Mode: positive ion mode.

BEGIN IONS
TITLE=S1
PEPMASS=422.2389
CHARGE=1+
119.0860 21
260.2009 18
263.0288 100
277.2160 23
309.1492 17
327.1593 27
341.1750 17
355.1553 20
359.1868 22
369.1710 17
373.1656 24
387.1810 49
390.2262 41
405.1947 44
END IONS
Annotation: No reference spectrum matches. No confident formula. Small ions: 119.0860 C9H11+. Retention time: 451 s.

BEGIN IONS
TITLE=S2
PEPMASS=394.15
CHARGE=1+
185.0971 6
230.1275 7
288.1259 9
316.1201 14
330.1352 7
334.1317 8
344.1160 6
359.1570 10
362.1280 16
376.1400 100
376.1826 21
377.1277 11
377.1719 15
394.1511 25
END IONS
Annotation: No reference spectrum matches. No confident formula. Retention time: 247 s.

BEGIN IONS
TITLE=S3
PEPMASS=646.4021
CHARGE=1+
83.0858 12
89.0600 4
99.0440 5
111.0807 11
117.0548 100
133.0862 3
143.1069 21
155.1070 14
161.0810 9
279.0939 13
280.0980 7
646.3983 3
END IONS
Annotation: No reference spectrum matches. No confident formula. Small ions: 161.0810 C7H13O4+, 155.1070 C9H15O2+, 143.1069 C8H15O2+, 117.0548 C5H9O3+, 111.0807 C7H11O+, 83.0858 C6H11+. Retention time: 503 s.

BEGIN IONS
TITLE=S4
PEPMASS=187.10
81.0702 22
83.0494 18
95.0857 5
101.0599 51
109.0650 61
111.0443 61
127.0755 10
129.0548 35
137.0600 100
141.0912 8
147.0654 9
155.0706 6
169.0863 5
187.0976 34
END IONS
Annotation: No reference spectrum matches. No confident formula. Small ions: 95.0857 C7H11+, 81.0702 C6H9+. Retention time: 278 s.

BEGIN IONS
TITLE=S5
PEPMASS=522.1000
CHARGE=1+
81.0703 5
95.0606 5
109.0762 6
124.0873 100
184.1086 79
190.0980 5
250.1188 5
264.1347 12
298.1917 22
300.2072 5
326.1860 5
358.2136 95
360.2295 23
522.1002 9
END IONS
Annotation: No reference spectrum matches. No confident formula. Small ions: 124.0873 C6H10N3+, 109.0762 C6H9N2+, 81.0703 C6H9+. Retention time: 496 s.

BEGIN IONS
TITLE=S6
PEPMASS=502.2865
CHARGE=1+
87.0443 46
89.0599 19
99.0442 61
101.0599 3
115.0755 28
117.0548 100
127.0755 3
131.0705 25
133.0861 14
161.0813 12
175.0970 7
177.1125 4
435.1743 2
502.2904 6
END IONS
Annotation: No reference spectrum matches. No confident formula. Small ions: 161.0813 C7H13O4+, 133.0861 C6H13O3+, 131.0705 C6H11O3+, 117.0548 C5H9O3+, 115.0755 C6H11O2+, 99.0442 C5H7O2+, 89.0599 C4H9O2+, 87.0443 C4H7O2+. Commonly read as 89.0599 (polyethylene glycol unit), though other structures fit. Retention time: 348 s.

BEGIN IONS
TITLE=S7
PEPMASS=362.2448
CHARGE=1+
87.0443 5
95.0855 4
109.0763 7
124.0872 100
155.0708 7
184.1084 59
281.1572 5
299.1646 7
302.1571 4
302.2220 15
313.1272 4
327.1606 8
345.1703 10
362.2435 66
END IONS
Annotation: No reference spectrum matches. No confident formula. Small ions: 155.0708 C8H11O3+, 124.0872 C6H10N3+, 109.0763 C6H9N2+, 87.0443 C4H7O2+. Retention time: 482 s.

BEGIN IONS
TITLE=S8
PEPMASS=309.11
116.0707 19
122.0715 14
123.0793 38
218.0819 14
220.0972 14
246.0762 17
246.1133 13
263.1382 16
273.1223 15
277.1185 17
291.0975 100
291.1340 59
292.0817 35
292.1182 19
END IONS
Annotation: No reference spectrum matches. No confident formula. Small ions: 122.0715 C6H8N3+, 116.0707 C5H10NO2+. Retention time: 180 s.

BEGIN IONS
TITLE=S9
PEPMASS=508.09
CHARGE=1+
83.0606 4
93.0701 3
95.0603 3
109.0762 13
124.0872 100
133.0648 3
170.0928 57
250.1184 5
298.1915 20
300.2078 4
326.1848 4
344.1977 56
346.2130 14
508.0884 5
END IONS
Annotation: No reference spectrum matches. No confident formula. Small ions: 170.0928 C7H12N3O2+, 124.0872 C6H10N3+, 109.0762 C6H9N2+. Retention time: 459 s.

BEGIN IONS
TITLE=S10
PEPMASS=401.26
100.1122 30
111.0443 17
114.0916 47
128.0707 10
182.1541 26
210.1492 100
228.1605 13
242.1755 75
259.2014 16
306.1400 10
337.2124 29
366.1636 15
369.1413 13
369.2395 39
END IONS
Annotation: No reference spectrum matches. No confident formula. Small ions: 128.0707 C6H10NO2+, 114.0916 C6H12NO+, 111.0443 C6H7O2+, 100.1122 C6H14N+. Retention time: 380 s.

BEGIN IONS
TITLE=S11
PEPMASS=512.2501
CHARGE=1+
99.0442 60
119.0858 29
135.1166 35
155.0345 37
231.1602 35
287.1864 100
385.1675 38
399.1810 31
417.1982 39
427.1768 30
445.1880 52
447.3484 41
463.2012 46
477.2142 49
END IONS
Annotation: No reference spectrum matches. No confident formula. Small ions: 155.0345 C7H7O4+, 135.1166 C10H15+, 119.0858 C9H11+, 99.0442 C5H7O2+. Retention time: 465 s.

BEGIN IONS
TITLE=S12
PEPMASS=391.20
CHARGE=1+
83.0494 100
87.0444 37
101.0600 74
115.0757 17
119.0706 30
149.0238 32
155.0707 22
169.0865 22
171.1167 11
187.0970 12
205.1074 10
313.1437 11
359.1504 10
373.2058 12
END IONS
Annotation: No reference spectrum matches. No confident formula. Small ions: 171.1167 C13H15+, 169.0865 C9H13O3+, 155.0707 C8H11O3+, 119.0706 C5H11O3+, 115.0757 C6H11O2+, 101.0600 C5H9O2+, 87.0444 C4H7O2+, 83.0494 C5H7O+. Retention time: 495 s.

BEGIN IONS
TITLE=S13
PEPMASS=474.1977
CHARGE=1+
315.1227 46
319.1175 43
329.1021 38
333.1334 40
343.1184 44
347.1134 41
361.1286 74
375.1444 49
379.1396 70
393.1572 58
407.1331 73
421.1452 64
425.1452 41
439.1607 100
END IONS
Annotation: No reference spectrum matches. No confident formula. Retention time: 318 s.

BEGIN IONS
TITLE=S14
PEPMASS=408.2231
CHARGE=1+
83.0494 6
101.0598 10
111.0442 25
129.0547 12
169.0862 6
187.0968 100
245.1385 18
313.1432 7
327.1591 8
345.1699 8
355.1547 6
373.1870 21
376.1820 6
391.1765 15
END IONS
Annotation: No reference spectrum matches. No confident formula. Small ions: 129.0547 C6H9O3+, 111.0442 C6H7O2+, 101.0598 C5H9O2+, 83.0494 C5H7O+. Retention time: 409 s.

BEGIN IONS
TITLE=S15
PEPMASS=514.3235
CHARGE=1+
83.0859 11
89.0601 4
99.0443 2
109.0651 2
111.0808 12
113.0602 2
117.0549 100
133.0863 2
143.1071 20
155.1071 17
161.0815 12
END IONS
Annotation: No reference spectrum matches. No confident formula. Small ions: 155.1071 C9H15O2+, 143.1071 C8H15O2+, 117.0549 C5H9O3+, 111.0808 C7H11O+, 83.0859 C6H11+. Retention time: 498 s.

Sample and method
Source given for the study: environmental samples
Mass spectrometer: Q Exactive
Material: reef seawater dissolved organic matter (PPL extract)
Setting: coral reef, Moorea
Extract: solid-phase extraction (PPL)
Dataset: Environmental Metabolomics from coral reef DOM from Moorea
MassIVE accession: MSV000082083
